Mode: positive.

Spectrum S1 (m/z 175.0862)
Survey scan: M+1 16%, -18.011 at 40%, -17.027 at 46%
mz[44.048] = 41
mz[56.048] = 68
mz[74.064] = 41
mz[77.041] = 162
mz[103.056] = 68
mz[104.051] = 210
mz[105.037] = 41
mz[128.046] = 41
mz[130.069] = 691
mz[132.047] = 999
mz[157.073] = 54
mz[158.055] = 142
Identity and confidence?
The ion is C10H11N2O+. This scan alone may not settle the call. Much of the strong signal is not assigned to this ion. Observed at 0.8 min.

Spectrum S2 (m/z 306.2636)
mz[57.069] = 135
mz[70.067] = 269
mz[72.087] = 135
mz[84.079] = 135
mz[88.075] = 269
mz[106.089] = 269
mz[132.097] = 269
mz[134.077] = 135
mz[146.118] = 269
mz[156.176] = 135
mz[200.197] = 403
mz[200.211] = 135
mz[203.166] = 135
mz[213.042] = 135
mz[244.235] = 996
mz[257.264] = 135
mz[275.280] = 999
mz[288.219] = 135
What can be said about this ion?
By mass alone: 88.075 C4H10NO+, 84.079 C5H10N+, 57.069 C4H9+. No formula scored well. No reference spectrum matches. Observed at 0.8 min.

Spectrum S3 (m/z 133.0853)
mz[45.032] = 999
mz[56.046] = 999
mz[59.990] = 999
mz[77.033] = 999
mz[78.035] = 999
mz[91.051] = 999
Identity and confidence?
Best ion formula, uncertain: C6H13O3+. May be an in-source fragment. Much of the strong signal is not assigned to this ion. Observed at 0.9 min.

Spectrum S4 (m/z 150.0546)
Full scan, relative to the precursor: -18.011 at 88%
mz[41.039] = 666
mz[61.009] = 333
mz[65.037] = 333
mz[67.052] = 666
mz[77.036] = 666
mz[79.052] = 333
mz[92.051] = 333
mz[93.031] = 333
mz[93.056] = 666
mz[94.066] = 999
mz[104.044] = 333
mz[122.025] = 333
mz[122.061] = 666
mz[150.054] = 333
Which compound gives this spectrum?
Losses from the precursor: CO to 122.061. The ion is C8H8NO2+. This scan alone may not settle the call. Observed at 0.9 min.

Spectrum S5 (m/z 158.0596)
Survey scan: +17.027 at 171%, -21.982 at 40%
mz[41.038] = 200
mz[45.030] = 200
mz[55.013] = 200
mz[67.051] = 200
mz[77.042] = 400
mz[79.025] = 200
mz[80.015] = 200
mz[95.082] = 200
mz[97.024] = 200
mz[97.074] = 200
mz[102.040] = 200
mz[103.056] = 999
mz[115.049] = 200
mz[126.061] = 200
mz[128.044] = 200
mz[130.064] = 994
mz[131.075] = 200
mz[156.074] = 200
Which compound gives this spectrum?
Losses from the precursor: CO to 130.064. Best ion formula, uncertain: C10H8NO+. This scan alone may not settle the call. Much of the strong signal is not assigned to this ion. Observed at 0.9 min.

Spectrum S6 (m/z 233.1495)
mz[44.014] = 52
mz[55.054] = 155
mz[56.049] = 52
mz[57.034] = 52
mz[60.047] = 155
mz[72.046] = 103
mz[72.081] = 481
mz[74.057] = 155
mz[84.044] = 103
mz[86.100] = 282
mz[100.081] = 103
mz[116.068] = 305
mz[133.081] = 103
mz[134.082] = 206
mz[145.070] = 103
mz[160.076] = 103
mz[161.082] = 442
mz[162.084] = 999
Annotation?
Best ion formula, uncertain: C13H22NaO2+. This ion alone may not settle the call. Much of the strong signal is not assigned to this ion. The spectrum may be mixed. Observed at 0.9 min.

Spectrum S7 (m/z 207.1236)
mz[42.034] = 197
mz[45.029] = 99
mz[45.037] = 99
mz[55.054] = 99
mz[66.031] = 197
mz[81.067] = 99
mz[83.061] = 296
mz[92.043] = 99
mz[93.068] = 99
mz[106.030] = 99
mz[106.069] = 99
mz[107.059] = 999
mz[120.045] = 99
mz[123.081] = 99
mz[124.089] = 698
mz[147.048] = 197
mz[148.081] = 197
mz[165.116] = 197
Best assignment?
Best ion formula, uncertain: C10H15N4O+. This spectrum alone may not be enough to confirm it. Much of the strong signal is not assigned to this ion. The spectrum may be mixed. Observed at 0.9 min.

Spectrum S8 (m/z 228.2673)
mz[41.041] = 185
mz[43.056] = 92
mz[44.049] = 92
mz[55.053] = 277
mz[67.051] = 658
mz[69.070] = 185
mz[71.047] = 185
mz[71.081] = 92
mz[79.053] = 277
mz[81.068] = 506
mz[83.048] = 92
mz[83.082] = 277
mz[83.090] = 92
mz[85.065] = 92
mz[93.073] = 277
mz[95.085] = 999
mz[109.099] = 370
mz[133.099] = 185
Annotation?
By mass alone: 44.049 C2H6N+. No formula scored well. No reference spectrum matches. The spectrum may be mixed. Observed at 0.9 min.

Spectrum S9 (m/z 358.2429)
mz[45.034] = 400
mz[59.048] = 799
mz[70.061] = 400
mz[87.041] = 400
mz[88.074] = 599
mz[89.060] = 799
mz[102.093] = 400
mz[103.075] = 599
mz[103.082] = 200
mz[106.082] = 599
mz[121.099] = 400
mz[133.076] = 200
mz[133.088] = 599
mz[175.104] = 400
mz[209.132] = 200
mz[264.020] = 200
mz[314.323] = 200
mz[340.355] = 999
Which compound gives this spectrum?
Best ion formula, uncertain: C15H36NO8+. The spectrum may be mixed. Observed at 0.9 min.

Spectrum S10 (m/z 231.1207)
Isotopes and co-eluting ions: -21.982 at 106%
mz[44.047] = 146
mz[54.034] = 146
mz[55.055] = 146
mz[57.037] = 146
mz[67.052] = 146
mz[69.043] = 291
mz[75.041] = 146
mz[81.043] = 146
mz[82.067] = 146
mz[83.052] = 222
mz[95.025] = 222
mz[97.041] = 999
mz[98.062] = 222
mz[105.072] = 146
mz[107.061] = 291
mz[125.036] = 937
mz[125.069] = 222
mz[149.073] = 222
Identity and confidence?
Best ion formula, uncertain: C9H20NaO5+. This ion alone may not settle the call. Much of the strong signal is not assigned to this ion. Observed at 0.9 min.

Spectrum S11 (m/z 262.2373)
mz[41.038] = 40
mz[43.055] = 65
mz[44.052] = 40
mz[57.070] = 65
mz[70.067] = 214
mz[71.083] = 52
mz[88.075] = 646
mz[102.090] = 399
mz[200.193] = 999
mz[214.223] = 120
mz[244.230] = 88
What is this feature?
The ion is C14H32NO3+. This scan alone may not settle the call. Observed at 0.9 min.

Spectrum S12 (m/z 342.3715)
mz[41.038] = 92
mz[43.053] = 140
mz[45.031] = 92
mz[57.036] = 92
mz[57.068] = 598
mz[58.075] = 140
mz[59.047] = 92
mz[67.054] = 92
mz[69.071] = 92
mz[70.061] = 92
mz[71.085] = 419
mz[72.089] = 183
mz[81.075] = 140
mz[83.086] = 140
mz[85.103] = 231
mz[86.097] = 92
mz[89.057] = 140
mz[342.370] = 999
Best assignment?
By mass alone: 86.097 C5H12N+, 83.086 C6H11+, 71.085 C5H11+, 69.071 C5H9+, 41.038 C3H5+. Possible markers: 86.097 (leucine or isoleucine immonium). No formula scored well. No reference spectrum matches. The spectrum may be mixed. Observed at 0.9 min.

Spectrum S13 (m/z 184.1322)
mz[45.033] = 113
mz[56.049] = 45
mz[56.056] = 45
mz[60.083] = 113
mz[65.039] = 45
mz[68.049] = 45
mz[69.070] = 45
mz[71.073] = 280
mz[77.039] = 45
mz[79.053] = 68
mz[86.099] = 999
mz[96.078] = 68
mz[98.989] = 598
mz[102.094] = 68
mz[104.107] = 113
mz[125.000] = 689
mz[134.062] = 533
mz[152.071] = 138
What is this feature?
Best ion formula, uncertain: C10H18NO2+. This scan alone may not settle the call. Much of the strong signal is not assigned to this ion. The spectrum may be mixed. Observed at 0.9 min.

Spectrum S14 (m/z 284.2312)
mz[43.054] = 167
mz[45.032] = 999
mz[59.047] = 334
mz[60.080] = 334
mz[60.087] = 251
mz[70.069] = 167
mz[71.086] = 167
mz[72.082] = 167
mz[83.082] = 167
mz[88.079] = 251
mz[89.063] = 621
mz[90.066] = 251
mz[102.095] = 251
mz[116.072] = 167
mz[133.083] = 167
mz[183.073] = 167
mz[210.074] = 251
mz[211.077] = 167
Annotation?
By mass alone: 71.086 C5H11+, 60.080 C3H10N+, 45.032 C2H5O+, 43.054 C3H7+. No formula scored well. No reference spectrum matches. Observed at 0.9 min.

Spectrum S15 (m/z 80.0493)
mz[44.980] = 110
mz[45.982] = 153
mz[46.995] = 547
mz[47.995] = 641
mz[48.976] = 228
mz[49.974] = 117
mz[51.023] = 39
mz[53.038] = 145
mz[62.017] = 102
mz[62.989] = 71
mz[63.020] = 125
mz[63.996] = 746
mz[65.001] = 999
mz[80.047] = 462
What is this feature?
Losses from the precursor: HCN to 53.038. Best ion formula, uncertain: C5H6N+. May be an in-source fragment. Much of the strong signal is not assigned to this ion. Observed at 0.9 min.

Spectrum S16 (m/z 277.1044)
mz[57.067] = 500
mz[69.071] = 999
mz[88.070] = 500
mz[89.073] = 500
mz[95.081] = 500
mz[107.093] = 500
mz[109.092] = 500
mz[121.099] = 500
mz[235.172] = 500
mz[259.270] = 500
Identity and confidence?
The ion is C10H22KO6+. This ion alone may not settle the call. The spectrum may be mixed. Observed at 0.9 min.

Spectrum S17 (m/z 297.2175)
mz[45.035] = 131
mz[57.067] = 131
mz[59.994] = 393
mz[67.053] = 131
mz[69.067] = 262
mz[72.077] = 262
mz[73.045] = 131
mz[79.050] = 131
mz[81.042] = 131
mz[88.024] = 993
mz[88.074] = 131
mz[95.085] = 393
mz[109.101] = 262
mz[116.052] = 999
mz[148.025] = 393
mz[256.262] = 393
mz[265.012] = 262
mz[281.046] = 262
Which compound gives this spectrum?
By mass alone: 109.101 C8H13+, 95.085 C7H11+. No formula scored well. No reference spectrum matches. The spectrum may be mixed. Observed at 0.9 min.

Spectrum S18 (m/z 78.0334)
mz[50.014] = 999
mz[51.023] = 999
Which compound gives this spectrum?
Losses from the precursor: HCN to 51.023. Best ion formula, uncertain: C5H4N+. May be an in-source fragment. Estimated probability 0.77. Observed at 0.9 min.

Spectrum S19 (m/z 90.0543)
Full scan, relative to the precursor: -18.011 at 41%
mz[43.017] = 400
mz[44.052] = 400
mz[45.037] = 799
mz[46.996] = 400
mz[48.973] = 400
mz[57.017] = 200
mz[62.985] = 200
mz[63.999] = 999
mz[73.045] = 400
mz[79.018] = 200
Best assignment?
The ion is C3H8NO2+. This scan alone may not settle the call. Much of the strong signal is not assigned to this ion. Observed at 0.9 min.

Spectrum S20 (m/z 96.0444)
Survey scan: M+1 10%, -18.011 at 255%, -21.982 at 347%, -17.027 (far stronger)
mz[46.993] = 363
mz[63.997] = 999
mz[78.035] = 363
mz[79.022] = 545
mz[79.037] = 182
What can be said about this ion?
Best ion formula, uncertain: C5H6NO+. Much of the strong signal is not assigned to this ion. Observed at 0.9 min.

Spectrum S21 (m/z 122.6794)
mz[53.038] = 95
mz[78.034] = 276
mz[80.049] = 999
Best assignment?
No formula scored well. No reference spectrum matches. The spectrum may be mixed. Observed at 0.9 min.

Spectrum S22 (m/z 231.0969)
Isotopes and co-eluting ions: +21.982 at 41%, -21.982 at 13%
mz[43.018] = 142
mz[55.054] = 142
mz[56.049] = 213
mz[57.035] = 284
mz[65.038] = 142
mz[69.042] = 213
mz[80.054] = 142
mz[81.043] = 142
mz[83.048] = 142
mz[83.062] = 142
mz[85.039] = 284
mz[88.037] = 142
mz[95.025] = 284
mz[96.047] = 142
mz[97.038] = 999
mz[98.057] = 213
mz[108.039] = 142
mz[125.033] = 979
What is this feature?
Losses from the precursor: C6H10O4 to 85.039. By mass alone: 85.039 C3H5N2O+, 57.035 C3H5O+, 56.049 C3H6N+, 55.054 C4H7+, 43.018 C2H3O+. Ranked ion formulas (unconfirmed): C9H15N2O5+ (score 0.30, explains 59%). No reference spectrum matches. Observed at 0.9 min.

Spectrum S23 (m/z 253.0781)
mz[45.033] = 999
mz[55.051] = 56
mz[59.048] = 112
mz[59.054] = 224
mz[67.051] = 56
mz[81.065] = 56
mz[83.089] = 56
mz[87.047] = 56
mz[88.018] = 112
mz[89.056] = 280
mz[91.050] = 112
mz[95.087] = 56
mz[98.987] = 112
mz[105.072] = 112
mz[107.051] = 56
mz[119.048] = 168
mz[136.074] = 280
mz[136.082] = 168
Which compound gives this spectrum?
By mass alone: 59.048 C3H7O+, 45.033 C2H5O+. No formula scored well. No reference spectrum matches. The spectrum may be mixed. Observed at 0.9 min.

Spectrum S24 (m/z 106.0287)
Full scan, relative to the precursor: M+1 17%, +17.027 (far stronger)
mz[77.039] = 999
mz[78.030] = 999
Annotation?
Best ion formula, uncertain: C6H4NO+. This ion alone may not settle the call. Observed at 1.0 min.

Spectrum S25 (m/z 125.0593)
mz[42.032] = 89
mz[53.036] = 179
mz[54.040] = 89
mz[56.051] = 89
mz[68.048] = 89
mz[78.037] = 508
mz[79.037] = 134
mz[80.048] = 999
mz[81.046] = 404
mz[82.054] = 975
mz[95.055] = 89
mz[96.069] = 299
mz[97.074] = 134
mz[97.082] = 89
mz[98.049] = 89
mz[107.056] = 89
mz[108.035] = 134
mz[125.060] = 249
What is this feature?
Losses from the precursor: HNCO to 82.054. By mass alone: 81.046 C4H5N2+. No formula scored well. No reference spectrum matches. The spectrum may be mixed. Observed at 1.0 min.

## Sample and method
Species: Homo sapiens
Mass spectrometer: ABI Sciex 6600 TripleTOF
Strain: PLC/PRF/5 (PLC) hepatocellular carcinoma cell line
Material: Cultured cells
Genotype: wild type
Sample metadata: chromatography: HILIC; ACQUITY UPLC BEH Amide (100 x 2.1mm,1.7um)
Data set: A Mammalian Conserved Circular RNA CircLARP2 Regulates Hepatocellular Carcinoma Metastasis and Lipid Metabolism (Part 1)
